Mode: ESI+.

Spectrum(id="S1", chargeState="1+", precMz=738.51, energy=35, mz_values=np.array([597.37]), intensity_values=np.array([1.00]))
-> Tentative composition C41H73NO8P+. This scan alone may not settle the call. Observed at 50.0 min.

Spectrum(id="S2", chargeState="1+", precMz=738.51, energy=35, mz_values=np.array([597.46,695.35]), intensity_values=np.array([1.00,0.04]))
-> Tentative composition C41H73NO8P+. This scan alone may not settle the call. Observed at 48.7 min.

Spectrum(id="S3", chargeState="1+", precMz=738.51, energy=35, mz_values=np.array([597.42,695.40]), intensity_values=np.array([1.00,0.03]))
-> Tentative composition C41H73NO8P+. This scan alone may not settle the call. Observed at 48.8 min.

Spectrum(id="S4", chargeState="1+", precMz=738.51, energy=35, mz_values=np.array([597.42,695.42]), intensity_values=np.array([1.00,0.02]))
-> Tentative composition C41H73NO8P+. This scan alone may not settle the call. Observed at 48.9 min.

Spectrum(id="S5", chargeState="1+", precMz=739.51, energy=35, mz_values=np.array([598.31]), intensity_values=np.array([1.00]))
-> Tentative composition C41H73NO8P+. The selected precursor is its M+1 isotope peak. Observed at 49.7 min.

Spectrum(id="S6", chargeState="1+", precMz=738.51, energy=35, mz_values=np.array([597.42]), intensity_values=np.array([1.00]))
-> Tentative composition C41H73NO8P+. This scan alone may not settle the call. Observed at 49.6 min.

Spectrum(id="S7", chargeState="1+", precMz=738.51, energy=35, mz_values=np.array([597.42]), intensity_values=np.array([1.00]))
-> Tentative composition C41H73NO8P+. This scan alone may not settle the call. Observed at 49.8 min.

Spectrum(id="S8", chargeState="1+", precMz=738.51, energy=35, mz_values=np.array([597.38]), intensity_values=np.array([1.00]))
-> Tentative composition C41H73NO8P+. This scan alone may not settle the call. Observed at 49.7 min.

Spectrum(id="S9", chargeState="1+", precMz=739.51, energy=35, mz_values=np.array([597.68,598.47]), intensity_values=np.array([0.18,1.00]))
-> Tentative composition C41H73NO8P+. The selected precursor is its M+1 isotope peak. Observed at 49.8 min.

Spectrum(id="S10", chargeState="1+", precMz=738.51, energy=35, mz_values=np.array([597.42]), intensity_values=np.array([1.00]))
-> Tentative composition C41H73NO8P+. This scan alone may not settle the call. Observed at 50.0 min.

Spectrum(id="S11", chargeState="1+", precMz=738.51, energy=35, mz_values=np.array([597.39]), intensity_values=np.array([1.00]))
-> Tentative composition C41H73NO8P+. This scan alone may not settle the call. Observed at 49.8 min.

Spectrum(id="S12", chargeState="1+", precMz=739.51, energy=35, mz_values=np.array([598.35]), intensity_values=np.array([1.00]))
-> Tentative composition C41H73NO8P+. The selected precursor is its M+1 isotope peak. Observed at 49.9 min.

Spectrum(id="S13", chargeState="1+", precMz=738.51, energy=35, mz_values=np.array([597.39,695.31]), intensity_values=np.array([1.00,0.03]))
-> Tentative composition C41H73NO8P+. This scan alone may not settle the call. Observed at 48.8 min.

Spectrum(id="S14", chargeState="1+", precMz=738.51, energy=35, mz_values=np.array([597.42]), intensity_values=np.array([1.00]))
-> Tentative composition C41H73NO8P+. This scan alone may not settle the call. Observed at 49.9 min.

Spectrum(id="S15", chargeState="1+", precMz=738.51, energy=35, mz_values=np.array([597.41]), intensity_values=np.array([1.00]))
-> Tentative composition C41H73NO8P+. This scan alone may not settle the call. Observed at 49.9 min.

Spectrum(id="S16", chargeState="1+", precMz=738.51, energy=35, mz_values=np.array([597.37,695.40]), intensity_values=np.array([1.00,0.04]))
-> Tentative composition C41H73NO8P+. This scan alone may not settle the call. Observed at 48.7 min.

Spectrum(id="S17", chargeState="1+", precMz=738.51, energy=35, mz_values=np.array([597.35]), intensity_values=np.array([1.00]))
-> Tentative composition C41H73NO8P+. This scan alone may not settle the call. Observed at 49.7 min.

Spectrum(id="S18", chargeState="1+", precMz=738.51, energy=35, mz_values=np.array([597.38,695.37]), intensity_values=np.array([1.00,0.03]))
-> Tentative composition C41H73NO8P+. This scan alone may not settle the call. Observed at 48.8 min.

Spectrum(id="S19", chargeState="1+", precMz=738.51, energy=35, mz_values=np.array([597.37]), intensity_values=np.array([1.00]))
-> Tentative composition C41H73NO8P+. This scan alone may not settle the call. Observed at 49.9 min.

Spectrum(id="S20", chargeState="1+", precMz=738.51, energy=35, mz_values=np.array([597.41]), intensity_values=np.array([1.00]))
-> Tentative composition C41H73NO8P+. This scan alone may not settle the call. Observed at 49.7 min.

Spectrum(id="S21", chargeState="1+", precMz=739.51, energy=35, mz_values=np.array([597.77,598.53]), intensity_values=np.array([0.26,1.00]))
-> Tentative composition C41H73NO8P+. The selected precursor is its M+1 isotope peak. Observed at 49.8 min.

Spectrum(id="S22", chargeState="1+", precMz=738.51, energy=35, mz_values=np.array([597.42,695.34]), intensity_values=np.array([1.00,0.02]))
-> Tentative composition C41H73NO8P+. This scan alone may not settle the call. Observed at 48.9 min.

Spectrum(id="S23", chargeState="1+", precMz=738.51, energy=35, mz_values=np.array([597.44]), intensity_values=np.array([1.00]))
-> Tentative composition C41H73NO8P+. This scan alone may not settle the call. Observed at 48.8 min.

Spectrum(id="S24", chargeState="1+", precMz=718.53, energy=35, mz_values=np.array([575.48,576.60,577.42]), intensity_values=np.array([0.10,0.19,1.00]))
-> Tentative composition C39H77NO8P+. This scan alone may not settle the call. Observed at 47.1 min.

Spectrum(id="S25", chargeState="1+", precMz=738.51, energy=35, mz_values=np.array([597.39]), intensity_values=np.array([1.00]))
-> Tentative composition C41H73NO8P+. This scan alone may not settle the call. Observed at 50.0 min.

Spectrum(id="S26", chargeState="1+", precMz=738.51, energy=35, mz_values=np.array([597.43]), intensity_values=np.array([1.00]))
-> Tentative composition C41H73NO8P+. This scan alone may not settle the call. Observed at 49.7 min.

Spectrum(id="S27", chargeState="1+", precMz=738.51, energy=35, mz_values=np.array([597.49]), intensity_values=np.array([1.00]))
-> Tentative composition C41H73NO8P+. This scan alone may not settle the call. Observed at 50.0 min.

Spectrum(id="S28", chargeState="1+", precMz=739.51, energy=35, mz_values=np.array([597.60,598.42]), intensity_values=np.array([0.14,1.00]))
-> Tentative composition C41H73NO8P+. The selected precursor is its M+1 isotope peak. Observed at 49.9 min.

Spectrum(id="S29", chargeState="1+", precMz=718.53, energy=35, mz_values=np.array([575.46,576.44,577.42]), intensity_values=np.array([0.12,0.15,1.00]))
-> Tentative composition C39H77NO8P+. This scan alone may not settle the call. Observed at 47.0 min.

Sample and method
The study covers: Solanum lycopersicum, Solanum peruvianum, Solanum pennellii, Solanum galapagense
MS platform: LTQ-FT (Thermo Fisher Scientific)
Sample: tissue: fruit; cultivar: LA1589; organism: Solanum pimpinellifolium
Project: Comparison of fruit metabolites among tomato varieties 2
